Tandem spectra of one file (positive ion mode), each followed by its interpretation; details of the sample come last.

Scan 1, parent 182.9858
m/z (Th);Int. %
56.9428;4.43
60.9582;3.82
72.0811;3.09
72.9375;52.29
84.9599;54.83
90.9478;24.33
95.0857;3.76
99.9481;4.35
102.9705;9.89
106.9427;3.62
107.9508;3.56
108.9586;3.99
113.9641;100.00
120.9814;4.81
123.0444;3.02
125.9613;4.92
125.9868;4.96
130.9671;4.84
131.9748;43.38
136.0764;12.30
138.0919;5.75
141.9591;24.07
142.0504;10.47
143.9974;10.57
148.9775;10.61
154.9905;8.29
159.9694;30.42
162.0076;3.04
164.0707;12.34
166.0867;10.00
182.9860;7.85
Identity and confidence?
Reads as inorganic or metal-containing ion. Confidence 0.80. Retention 167 s.

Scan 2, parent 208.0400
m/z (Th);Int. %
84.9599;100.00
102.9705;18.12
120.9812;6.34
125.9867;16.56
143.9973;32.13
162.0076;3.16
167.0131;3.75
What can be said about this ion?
Probably not a sample metabolite as such: calcium adduct ion, CaC7H10N3O2+. Confidence 0.80. Retention 150 s.

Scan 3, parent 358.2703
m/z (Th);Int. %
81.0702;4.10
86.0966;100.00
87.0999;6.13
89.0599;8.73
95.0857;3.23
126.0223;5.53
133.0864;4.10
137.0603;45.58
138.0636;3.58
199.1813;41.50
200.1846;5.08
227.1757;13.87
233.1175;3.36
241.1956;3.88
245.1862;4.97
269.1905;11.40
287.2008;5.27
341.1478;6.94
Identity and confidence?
Main product ions: 137.0603 C8H9O2+, 86.0966 C5H12N+. Tentatively Leu-Leu-Ile, CCC(C)C(NC(=O)C(CC(C)C)NC(=O)C(N)CC(C)C)C(=O)O or a related isomer (C18H35N3O4, [M+H]+). Confidence 0.51. Retention 152 s.
Ranked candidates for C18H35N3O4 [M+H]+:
Leu-leu-leu, CC(C)CC(N)C(=O)NC(CC(C)C)C(=O)NC(CC(C)C)C(=O)O 0.12
Leu-Leu-Ile, CCC(C)C(NC(=O)C(CC(C)C)NC(=O)C(N)CC(C)C)C(=O)O 0.05
Ile-Ile-Ile, CCC(C)C(N)C(=O)NC(C(=O)NC(C(=O)O)C(C)CC)C(C)CC 0.04
Leu-Ile-Leu, CCC(C)C(NC(=O)C(N)CC(C)C)C(=O)NC(CC(C)C)C(=O)O 0.04
Ile-Ile-Leu, CCC(C)C(N)C(=O)NC(C(=O)NC(CC(C)C)C(=O)O)C(C)CC 0.03
other 0.72

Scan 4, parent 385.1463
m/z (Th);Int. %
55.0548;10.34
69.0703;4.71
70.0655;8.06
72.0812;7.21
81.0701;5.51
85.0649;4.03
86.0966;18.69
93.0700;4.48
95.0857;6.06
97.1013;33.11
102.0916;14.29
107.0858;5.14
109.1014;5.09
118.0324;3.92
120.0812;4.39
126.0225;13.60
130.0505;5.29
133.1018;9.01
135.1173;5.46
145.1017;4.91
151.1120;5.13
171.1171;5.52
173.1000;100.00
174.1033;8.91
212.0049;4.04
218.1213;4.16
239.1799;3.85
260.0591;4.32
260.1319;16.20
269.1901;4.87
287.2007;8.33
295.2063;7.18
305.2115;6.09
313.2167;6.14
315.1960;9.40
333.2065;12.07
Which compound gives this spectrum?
Small ions: 133.1018 C10H13+, 102.0916 C5H12NO+, 97.1013 C7H13+, 86.0966 C5H12N+, 55.0548 C4H7+. Commonly read as 86.0966 (leucine or isoleucine immonium), though other structures fit. Ranked ion formulas (unconfirmed): C16H26N4O3PS+ 0.10. Retention 148 s.

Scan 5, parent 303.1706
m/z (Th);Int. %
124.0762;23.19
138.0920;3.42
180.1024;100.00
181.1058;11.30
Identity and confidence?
Fragment formulas: 180.1024 C10H14NO2+, 124.0762 C7H10NO+. Tentative composition C17H23N2O3+. Confidence 0.53. Retention 158 s.

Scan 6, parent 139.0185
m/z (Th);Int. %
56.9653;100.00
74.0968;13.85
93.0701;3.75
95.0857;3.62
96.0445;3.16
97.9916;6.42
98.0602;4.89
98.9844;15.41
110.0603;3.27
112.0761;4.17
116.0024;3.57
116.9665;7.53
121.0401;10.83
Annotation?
Reads as inorganic or metal-containing ion. A better scan would help confirm this. Confidence 0.78. Retention 146 s.

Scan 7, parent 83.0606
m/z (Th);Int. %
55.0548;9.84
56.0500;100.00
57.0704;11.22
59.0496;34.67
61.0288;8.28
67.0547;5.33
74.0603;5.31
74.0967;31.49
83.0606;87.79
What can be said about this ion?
Neutral losses: HCN to 56.0500. Tentatively Fomepizole, Cc1cn[nH]c1 (C4H6N2, [M+H]+). Confidence 0.63. Retention 147 s.
Ranked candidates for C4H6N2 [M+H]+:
Fomepizole, Cc1cn[nH]c1 0.63
4-methylimidazole, Cc1cnc[nH]1 0.06
other 0.31

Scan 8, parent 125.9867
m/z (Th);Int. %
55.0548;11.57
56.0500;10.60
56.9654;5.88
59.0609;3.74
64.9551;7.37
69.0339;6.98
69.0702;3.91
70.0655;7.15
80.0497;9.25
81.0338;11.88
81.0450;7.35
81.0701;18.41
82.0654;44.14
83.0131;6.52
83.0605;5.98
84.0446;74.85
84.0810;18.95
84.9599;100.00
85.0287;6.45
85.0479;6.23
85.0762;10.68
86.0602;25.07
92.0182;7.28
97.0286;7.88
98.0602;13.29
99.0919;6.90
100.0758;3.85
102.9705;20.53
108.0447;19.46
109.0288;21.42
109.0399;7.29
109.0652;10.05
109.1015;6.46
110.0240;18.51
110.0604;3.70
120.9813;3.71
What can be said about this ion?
Not annotated. Retention 151 s.

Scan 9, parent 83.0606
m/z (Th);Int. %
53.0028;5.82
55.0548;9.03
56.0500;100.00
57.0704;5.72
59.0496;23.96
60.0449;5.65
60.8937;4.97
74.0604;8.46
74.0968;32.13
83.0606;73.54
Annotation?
Neutral losses: HCN to 56.0500. Tentatively Fomepizole, Cc1cn[nH]c1 (C4H6N2, [M+H]+). Confidence 0.62. Retention 158 s.
Ranked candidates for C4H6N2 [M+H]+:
Fomepizole, Cc1cn[nH]c1 0.62
4-methylimidazole, Cc1cnc[nH]1 0.06
other 0.32

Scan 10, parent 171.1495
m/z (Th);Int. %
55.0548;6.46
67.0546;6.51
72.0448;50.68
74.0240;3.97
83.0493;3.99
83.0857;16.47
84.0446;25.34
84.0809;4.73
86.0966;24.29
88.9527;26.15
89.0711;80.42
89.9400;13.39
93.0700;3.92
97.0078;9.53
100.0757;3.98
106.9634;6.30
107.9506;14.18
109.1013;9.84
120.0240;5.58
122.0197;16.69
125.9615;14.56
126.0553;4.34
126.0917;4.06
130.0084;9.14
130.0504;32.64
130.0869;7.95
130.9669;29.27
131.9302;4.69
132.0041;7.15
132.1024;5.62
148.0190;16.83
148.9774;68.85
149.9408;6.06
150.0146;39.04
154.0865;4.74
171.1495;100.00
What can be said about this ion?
Fragments: 89.0711 C3H9N2O+, 86.0966 C5H12N+, 84.0446 C4H6NO+, 72.0448 C3H6NO+. Tentatively 3-Cyclohexyl-1,1-dimethylurea, CN(C)C(=O)NC1CCCCC1 (C9H18N2O, [M+H]+). Retention 147 s.

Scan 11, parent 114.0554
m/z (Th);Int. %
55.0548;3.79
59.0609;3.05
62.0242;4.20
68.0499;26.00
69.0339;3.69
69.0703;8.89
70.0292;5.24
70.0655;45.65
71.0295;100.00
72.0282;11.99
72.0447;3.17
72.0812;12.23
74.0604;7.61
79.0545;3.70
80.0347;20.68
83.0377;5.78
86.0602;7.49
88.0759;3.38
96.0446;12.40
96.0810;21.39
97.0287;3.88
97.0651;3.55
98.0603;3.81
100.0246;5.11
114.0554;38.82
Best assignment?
Neutral losses: H2O to 96.0446, CO2 to 70.0655, CH2O2 to 68.0499. Tentative composition C5H8NO2+. The call may need more than this one scan. Retention 158 s.

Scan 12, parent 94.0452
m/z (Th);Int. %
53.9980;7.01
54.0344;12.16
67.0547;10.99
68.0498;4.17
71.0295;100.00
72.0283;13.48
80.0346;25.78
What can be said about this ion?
Not annotated. Retention 154 s.

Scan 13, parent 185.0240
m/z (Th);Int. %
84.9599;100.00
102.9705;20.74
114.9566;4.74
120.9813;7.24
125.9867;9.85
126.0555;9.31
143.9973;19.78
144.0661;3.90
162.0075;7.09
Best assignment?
Probably not a sample metabolite as such: calcium adduct ion, CaC5H9N2O3+. Confidence 0.68. Retention 145 s.

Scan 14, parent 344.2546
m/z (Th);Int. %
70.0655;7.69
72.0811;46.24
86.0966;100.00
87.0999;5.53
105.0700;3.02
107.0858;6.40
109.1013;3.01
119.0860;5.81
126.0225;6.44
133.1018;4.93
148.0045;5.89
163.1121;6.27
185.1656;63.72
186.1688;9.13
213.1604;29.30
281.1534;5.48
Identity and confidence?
Fragment formulas: 213.1604 C11H21N2O2+, 185.1656 C10H21N2O+, 86.0966 C5H12N+, 72.0811 C4H10N+. Tentatively Val-Leu-Ile, CCC(C)C(NC(=O)C(CC(C)C)NC(=O)C(N)C(C)C)C(=O)O or a related isomer (C17H33N3O4, [M+H]+). Confidence 0.51. Retention 148 s.
Ranked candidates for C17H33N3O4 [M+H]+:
Val-Ile-Ile, CCC(C)C(NC(=O)C(NC(=O)C(N)C(C)C)C(C)CC)C(=O)O 0.06
Val-Ile-Leu, CCC(C)C(NC(=O)C(N)C(C)C)C(=O)NC(CC(C)C)C(=O)O 0.04
Val-Leu-Ile, CCC(C)C(NC(=O)C(CC(C)C)NC(=O)C(N)C(C)C)C(=O)O 0.03
other 0.87

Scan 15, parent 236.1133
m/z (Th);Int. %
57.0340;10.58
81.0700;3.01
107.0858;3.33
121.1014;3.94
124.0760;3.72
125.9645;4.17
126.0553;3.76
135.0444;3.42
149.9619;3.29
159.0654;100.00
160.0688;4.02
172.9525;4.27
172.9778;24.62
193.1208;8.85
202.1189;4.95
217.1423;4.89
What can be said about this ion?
Likely triacetin, CC(=O)OCC(COC(C)=O)OC(C)=O (C9H14O6, [M+NH4]+). Confidence 0.79. Retention 160 s.
Ranked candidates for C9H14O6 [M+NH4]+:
triacetin, CC(=O)OCC(COC(C)=O)OC(C)=O 0.79
1,1-diacetyloxypropan-2-yl acetate, CC(=O)OC(C)C(OC(C)=O)OC(C)=O 0.04
other 0.17

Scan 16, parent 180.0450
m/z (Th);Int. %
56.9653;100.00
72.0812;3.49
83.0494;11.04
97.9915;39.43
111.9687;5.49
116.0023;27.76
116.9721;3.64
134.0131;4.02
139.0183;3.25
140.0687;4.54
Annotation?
Probably not a sample metabolite as such: calcium adduct ion, CaC6H10N3O+. Confidence 0.52. Retention 149 s.

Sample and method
Organism or sample type: Mus musculus
MS platform: Q-Exactive
Material: feces
Data set: assorted dataset
Accession: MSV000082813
